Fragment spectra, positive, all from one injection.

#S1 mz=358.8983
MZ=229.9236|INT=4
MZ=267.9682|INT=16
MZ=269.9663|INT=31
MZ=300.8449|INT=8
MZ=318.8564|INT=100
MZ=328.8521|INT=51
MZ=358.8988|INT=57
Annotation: Reads as inorganic or metal-containing ion. Confidence 0.80. Eluted at 4.9 min.

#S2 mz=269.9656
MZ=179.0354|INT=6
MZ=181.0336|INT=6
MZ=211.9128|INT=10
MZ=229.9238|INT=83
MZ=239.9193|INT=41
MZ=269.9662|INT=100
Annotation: Reads as inorganic or metal-containing ion. Confidence 0.80. Eluted at 4.9 min.

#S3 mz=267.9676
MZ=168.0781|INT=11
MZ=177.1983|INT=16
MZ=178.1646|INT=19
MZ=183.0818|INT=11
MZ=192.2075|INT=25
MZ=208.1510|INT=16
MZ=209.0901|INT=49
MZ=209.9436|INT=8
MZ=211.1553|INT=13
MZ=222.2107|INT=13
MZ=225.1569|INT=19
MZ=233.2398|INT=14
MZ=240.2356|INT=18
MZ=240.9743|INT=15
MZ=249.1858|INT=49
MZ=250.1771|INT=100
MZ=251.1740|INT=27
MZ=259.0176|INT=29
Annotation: Reads as inorganic or metal-containing ion. This scan alone may not settle the call. Confidence 0.78. Eluted at 5.0 min.

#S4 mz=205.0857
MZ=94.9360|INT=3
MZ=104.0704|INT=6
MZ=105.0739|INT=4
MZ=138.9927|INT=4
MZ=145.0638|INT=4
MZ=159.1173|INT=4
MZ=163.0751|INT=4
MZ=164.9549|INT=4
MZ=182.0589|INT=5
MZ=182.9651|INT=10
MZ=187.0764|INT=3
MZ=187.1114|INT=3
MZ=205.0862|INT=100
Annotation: Tentative composition C12H13O3+. This scan alone may not settle the call. Eluted at 5.1 min.

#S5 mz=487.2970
MZ=318.8565|INT=8
MZ=319.1092|INT=18 (C17H20O4P+)
MZ=320.8546|INT=19
MZ=328.8527|INT=4
MZ=330.8499|INT=10
MZ=375.1722|INT=100 (C21H28O4P+)
MZ=431.2345|INT=16 (C25H36O4P+ loss of C4H8)
Annotation: C29H44O4P+; most likely C29H43O4P as [M+H]+. No structure assigned. This scan alone may not settle the call. Confidence 0.87. Eluted at 5.3 min.
Ranked candidates for C29H43O4P [M+H]+: 0.43 CC(C)(C)c1cc2c(c(C(C)(C)C)c1)OP(=O)(O)Oc1c(cc(C(C)(C)C)cc1C(C)(C)C)C2 | 0.03 CC(C)(C)c1ccc2c(C(C)(C)C)c1Cc1c(C(C)(C)C)ccc(c1C(C)(C)C)OP(=O)(O)O2 | 0.03 COP1(=O)Oc2c(cc(C(C)(C)C)cc2C(C)(C)C)-c2cc(C(C)(C)C)cc(C(C)(C)C)c2O1 | 0.03 CC(C)(C)c1cc2c(c(C(C)(C)C)c1)Cc1c(cc(C(C)(C)C)cc1C(C)(C)C)OP(=O)(O)O2 | 0.48 none of these

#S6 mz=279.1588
MZ=149.0234|INT=100 (C8H5O3+)
MZ=211.9127|INT=5
MZ=229.9238|INT=57
MZ=239.9017|INT=8
MZ=239.9216|INT=23
MZ=249.9038|INT=7
Annotation: [M+H]+ of C16H22O4; a weak lead is Dibutyl phthalate, CCCCOC(=O)c1ccccc1C(=O)OCCCC or something close to it. Confidence 0.62. Eluted at 5.5 min.
Ranked candidates for C16H22O4 [M+H]+: 0.62 Dibutyl phthalate, CCCCOC(=O)c1ccccc1C(=O)OCCCC | 0.38 none of these

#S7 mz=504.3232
MZ=319.1089|INT=5 (C17H20O4P+)
MZ=375.1722|INT=100 (C21H28O4P+)
MZ=431.2346|INT=68 (C25H36O4P+ loss of C4H11N)
MZ=487.2975|INT=21 (C29H44O4P+ loss of NH3)
Annotation: Tentative composition C29H47NO4P+. Confidence 0.59. Eluted at 5.5 min.
Ranked candidates for C29H43O4P [M+NH4]+: 0.47 CC(C)(C)c1cc2c(c(C(C)(C)C)c1)OP(=O)(O)Oc1c(cc(C(C)(C)C)cc1C(C)(C)C)C2 | 0.53 none of these

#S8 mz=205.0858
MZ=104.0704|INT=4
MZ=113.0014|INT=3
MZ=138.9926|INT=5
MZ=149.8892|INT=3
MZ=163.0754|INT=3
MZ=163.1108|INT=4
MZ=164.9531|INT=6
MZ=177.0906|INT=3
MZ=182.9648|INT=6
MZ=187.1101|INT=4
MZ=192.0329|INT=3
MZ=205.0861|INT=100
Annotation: Tentative composition C12H13O3+. This scan alone may not settle the call. Eluted at 5.5 min.

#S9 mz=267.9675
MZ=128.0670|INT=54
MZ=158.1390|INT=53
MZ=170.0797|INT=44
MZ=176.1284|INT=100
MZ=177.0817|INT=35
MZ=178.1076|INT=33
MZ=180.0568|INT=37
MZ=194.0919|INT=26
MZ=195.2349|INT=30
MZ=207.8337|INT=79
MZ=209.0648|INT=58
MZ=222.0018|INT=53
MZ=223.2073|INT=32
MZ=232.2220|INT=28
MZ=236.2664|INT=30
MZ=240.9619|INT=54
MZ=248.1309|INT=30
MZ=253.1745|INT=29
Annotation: Reads as inorganic or metal-containing ion. This scan alone may not settle the call. Confidence 0.78. Eluted at 5.6 min.

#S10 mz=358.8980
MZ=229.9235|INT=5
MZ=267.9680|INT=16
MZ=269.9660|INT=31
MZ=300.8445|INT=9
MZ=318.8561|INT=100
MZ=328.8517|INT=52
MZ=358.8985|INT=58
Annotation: Reads as inorganic or metal-containing ion. Confidence 0.80. Eluted at 5.6 min.

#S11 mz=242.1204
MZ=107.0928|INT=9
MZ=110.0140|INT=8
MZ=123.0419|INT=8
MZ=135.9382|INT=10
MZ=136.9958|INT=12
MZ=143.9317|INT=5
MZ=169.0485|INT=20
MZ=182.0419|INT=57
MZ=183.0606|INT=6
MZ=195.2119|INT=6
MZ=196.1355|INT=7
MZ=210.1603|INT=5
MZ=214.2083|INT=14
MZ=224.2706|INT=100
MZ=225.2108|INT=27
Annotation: Tentative composition C12H20NO2S+. This scan alone may not settle the call. Some main peaks are unassigned, so the spectrum may be mixed. Eluted at 5.8 min.

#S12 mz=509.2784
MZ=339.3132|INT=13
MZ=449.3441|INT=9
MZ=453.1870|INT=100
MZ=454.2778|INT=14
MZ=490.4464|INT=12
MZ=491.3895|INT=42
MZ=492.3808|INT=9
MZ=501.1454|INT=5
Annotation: Composition C29H43NaO4P+; not identified further. Another ion of the same compound would help confirm this. Some main peaks are unassigned, so the spectrum may be mixed. Eluted at 5.9 min.

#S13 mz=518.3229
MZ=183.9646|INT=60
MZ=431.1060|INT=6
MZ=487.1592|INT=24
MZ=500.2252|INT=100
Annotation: Composition C26H49NO7P+; not identified further. This scan alone may not settle the call. Some main peaks are unassigned, so the spectrum may be mixed. Eluted at 6.0 min.

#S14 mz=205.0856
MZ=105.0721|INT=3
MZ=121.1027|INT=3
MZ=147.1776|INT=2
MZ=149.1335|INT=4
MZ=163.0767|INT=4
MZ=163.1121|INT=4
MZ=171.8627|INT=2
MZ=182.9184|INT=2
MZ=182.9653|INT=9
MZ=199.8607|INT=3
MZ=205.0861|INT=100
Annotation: Tentative composition C12H13O3+. This scan alone may not settle the call. Eluted at 6.0 min.

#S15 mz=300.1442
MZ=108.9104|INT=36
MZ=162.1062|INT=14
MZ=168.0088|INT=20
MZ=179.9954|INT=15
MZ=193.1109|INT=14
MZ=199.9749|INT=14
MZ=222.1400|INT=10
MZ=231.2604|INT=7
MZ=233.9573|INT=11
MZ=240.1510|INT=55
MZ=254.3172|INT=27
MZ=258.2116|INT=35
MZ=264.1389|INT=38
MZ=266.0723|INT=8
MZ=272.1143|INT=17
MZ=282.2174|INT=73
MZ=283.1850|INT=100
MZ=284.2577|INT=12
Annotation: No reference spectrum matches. Formula: undetermined. Losses from the precursor: C2H4 to 272.1143. Eluted at 6.1 min.

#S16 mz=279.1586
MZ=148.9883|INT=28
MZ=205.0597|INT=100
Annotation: Composition C16H23O4+; not identified further. This scan alone may not settle the call. Some main peaks are unassigned, so the spectrum may be mixed. Eluted at 6.2 min.

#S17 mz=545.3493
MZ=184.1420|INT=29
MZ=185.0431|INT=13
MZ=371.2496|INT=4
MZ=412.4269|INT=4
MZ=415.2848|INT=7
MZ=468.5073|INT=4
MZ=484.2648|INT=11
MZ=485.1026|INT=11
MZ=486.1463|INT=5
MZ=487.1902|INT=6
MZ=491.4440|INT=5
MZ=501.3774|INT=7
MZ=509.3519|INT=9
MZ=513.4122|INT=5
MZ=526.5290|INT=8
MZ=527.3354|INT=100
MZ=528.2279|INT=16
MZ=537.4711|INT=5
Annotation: Tentative composition C31H50N2O4P+. Another ion of the same compound would help confirm this. Eluted at 6.2 min.

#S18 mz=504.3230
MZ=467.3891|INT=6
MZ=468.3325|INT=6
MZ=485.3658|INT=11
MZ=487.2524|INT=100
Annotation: Tentative composition C29H47NO4P+. This scan alone may not settle the call. Some main peaks are unassigned, so the spectrum may be mixed. Eluted at 6.2 min.

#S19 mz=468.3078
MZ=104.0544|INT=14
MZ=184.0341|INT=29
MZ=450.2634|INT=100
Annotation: Tentative composition C22H47NO7P+. This scan alone may not settle the call. Some main peaks are unassigned, so the spectrum may be mixed. Eluted at 6.3 min.

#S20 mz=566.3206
MZ=146.9819|INT=54 (C2H5NaO4P+)
MZ=361.2739|INT=16 (C23H37O3+)
MZ=383.2558|INT=26
MZ=507.2487|INT=100 (C25H41NaO7P+ loss of C3H9N)
MZ=566.3222|INT=22 (precursor)
Annotation: Probably LPC 20:4, C28H50NO7P, as [M+Na]+. Confidence 0.85. Eluted at 6.5 min.

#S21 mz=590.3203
MZ=104.1068|INT=41 (C5H14NO+)
MZ=121.0648|INT=4 (C8H9O+)
MZ=133.0859|INT=15
MZ=146.9818|INT=10 (C2H5NaO4P+)
MZ=165.0910|INT=5 (C10H13O2+)
MZ=247.2057|INT=9 (C17H27O+)
MZ=291.2320|INT=12 (C19H31O2+)
MZ=407.2552|INT=4
MZ=531.2478|INT=100 (C27H41NaO7P+ loss of C3H9N)
Annotation: Tentatively the lipid LPC 22:6 (C30H50NO7P, [M+Na]+). Confidence 0.64. Eluted at 6.6 min.

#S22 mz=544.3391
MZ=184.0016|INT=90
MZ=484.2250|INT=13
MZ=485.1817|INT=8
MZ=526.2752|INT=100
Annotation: Tentative composition C28H51NO7P+. This scan alone may not settle the call. Some main peaks are unassigned, so the spectrum may be mixed. Eluted at 6.6 min.

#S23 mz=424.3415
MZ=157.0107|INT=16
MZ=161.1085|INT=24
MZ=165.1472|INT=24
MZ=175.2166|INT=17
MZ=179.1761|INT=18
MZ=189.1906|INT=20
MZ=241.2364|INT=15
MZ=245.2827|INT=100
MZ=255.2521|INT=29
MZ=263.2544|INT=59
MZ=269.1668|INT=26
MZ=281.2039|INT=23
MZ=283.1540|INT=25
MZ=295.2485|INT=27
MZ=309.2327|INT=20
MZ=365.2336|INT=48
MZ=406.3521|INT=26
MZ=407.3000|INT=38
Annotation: Tentative composition C25H46NO4+. This scan alone may not settle the call. Some main peaks are unassigned, so the spectrum may be mixed. Eluted at 6.6 min.

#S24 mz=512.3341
MZ=104.1068|INT=76 (C5H14NO+)
MZ=184.0733|INT=100 (C5H15NO4P+)
MZ=258.1100|INT=5 (C8H21NO6P+)
MZ=494.3247|INT=13 (C24H49NO7P+ loss of H2O)
MZ=512.3345|INT=57 (precursor)
Annotation: Tentatively the lipid LPC 16:0;O (C24H50NO8P, [M+H]+). Confidence 0.97. Eluted at 6.6 min.

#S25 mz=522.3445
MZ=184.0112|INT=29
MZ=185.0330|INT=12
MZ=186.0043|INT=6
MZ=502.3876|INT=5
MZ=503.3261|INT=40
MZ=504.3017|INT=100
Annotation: Tentative composition C26H51NO7P+. The selected precursor is its M+2 isotope peak. Eluted at 6.8 min.

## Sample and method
Species: Homo sapiens
MS platform: LTQ Velos ETD
Study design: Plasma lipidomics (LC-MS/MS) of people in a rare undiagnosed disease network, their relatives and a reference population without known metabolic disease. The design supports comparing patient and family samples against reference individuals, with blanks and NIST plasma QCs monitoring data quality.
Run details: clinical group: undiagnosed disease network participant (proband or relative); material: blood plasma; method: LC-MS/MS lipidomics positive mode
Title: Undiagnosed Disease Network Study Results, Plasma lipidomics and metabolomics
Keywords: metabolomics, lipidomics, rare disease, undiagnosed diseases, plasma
